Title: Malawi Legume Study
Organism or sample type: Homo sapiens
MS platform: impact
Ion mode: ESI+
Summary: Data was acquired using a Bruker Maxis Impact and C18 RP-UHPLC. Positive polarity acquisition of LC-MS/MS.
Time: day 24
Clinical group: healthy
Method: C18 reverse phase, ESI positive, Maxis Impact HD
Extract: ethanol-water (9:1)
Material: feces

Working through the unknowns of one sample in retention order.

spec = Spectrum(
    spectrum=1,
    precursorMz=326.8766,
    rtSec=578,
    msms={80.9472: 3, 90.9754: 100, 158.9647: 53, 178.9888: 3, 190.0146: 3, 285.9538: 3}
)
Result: Probably not a sample metabolite as such: salt cluster ion, C2H6O6Cl2Na4K+. Confidence 0.97.

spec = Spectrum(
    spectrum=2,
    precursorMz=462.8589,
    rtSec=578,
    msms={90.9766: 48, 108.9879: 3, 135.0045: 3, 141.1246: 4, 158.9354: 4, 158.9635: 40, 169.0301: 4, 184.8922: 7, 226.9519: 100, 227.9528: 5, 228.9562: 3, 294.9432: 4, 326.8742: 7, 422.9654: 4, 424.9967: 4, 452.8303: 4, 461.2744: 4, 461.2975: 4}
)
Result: Reads as inorganic or metal-containing ion. A better scan would help confirm this. Confidence 0.65.

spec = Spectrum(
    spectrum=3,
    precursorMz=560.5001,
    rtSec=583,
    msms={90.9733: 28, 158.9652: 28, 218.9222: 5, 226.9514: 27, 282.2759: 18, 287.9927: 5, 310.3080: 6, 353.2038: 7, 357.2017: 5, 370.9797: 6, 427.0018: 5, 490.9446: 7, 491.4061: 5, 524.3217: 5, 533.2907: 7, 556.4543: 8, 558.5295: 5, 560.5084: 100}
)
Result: Ion formula probably C36H66NO3+. A better scan would help confirm this.

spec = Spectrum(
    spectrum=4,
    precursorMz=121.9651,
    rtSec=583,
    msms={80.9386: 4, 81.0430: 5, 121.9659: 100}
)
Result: Reads as inorganic or metal-containing ion. A better scan would help confirm this. Confidence 0.53.

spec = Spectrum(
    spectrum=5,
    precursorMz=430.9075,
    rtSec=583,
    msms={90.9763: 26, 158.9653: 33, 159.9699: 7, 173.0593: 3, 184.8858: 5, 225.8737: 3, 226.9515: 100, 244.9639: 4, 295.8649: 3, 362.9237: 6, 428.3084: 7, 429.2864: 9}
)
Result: Reads as inorganic or metal-containing ion. Confidence 0.80.

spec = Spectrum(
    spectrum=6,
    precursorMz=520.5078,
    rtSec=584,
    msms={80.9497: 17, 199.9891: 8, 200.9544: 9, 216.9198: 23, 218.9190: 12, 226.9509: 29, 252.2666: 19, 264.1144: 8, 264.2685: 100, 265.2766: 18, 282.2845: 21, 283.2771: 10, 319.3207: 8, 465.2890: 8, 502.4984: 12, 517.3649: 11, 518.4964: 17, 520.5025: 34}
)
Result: The ion is C34H66NO2+.

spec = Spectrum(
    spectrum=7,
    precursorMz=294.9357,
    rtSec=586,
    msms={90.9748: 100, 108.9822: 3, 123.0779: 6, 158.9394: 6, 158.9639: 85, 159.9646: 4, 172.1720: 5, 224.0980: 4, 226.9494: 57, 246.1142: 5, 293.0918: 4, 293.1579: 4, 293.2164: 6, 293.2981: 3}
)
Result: Reads as inorganic or metal-containing ion. Confidence 0.80.

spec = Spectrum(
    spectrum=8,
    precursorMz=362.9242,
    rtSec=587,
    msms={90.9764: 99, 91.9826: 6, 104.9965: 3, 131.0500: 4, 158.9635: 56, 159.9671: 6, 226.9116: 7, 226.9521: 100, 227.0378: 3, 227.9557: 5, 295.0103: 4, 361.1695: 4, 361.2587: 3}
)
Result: Reads as inorganic or metal-containing ion. Confidence 0.80.

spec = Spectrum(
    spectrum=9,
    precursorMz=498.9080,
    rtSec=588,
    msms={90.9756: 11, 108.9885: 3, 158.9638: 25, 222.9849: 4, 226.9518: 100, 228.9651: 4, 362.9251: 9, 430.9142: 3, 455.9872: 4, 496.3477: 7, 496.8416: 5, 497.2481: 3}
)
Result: Reads as inorganic or metal-containing ion. Confidence 0.80.

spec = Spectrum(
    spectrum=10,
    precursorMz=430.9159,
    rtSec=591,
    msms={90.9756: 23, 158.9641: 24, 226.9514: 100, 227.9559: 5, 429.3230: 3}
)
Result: Reads as inorganic or metal-containing ion. Confidence 0.80.

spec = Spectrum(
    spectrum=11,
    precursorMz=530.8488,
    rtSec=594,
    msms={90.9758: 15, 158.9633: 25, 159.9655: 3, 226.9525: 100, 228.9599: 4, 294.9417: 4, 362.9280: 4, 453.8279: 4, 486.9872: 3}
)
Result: Reads as inorganic or metal-containing ion. Confidence 0.80.

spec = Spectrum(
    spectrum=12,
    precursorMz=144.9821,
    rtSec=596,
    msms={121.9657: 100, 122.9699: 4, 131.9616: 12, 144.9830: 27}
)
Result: Reads as inorganic or metal-containing ion. Confidence 0.80.

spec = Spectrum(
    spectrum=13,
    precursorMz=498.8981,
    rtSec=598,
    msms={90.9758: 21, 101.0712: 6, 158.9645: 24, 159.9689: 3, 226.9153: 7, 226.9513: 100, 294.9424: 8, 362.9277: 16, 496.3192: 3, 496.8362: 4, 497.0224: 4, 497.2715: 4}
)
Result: Reads as inorganic or metal-containing ion. Confidence 0.80.

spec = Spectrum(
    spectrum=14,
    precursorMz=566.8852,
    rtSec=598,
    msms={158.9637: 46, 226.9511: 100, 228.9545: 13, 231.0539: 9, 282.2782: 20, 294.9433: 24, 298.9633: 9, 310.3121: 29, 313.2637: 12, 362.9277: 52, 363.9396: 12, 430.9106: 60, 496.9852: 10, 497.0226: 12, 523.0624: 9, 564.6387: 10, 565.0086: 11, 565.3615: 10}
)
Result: Reads as inorganic or metal-containing ion. A better scan would help confirm this. Confidence 0.67.

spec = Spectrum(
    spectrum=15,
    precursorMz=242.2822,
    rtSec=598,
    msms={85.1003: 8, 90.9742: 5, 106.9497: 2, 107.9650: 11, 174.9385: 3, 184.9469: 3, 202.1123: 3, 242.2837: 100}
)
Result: The ion is C16H36N+.

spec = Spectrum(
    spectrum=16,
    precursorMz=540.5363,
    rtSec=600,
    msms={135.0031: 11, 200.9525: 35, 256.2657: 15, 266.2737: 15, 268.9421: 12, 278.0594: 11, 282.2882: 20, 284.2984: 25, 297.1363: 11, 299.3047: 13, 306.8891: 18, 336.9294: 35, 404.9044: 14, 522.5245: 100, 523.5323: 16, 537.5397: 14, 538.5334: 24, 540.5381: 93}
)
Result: The ion is C34H70NO3+.

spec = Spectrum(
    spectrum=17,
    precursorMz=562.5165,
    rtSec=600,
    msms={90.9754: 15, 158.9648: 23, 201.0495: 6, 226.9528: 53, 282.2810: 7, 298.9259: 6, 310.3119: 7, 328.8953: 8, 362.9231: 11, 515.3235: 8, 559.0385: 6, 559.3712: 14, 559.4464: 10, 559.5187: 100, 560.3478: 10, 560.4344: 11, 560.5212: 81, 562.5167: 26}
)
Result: The ion is C36H68NO3+. A better scan would help confirm this. Some main peaks are unassigned, so the spectrum may be mixed.

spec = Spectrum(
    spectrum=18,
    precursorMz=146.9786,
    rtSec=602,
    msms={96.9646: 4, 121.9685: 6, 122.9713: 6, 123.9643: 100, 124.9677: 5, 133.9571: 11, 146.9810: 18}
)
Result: Reads as inorganic or metal-containing ion. Confidence 0.80.

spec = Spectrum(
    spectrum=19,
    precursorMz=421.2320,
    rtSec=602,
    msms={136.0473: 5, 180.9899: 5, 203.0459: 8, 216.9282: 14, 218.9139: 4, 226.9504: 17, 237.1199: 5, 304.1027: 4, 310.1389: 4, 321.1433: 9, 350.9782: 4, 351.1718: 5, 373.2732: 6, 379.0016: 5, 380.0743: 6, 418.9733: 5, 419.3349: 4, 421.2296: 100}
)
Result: Ion formula probably C18H39NaO7P+. A better scan would help confirm this.

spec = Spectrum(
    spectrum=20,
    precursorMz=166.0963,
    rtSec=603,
    msms={79.9754: 10, 108.0555: (7, "C5H6N3+ (C3H6O lost)"), 124.0870: (100, "C6H10N3+ (C2H2O lost)"), 125.0804: 14, 125.1082: 5, 148.0589: 5, 148.0856: 9, 166.0990: (51, "precursor")}
)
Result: Ion formula probably C8H12N3O+. A better scan would help confirm this. Confidence 0.53.
Structure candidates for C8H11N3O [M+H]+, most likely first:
- 16% N-(4,6-dimethylpyrimidin-2-yl)acetamide, CC(=O)Nc1nc(C)cc(C)n1
- 84% none of these

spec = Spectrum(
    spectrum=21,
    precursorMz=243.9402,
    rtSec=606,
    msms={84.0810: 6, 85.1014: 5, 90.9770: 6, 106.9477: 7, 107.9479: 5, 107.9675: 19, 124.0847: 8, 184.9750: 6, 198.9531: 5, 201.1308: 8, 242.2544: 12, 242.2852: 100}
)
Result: Unassigned.

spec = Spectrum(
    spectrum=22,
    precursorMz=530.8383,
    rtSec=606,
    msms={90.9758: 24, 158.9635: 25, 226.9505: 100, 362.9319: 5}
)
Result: Reads as inorganic or metal-containing ion. Confidence 0.80.

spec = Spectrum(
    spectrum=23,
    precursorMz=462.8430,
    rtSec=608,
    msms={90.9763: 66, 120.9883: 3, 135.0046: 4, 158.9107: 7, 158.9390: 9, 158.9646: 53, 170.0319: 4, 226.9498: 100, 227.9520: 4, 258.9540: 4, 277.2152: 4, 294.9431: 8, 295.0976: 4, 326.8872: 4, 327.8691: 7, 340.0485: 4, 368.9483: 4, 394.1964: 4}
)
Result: Reads as inorganic or metal-containing ion. Confidence 0.80.

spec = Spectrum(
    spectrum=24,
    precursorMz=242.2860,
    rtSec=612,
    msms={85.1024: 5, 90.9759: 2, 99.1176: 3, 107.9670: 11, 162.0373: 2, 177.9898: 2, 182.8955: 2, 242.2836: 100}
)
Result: Ion formula probably C16H36N+.

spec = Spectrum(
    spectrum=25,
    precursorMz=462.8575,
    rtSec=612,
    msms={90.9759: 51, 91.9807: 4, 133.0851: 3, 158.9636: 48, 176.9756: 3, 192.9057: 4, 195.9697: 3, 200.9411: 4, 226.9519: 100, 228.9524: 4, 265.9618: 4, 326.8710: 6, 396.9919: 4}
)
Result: Reads as inorganic or metal-containing ion. Confidence 0.80.
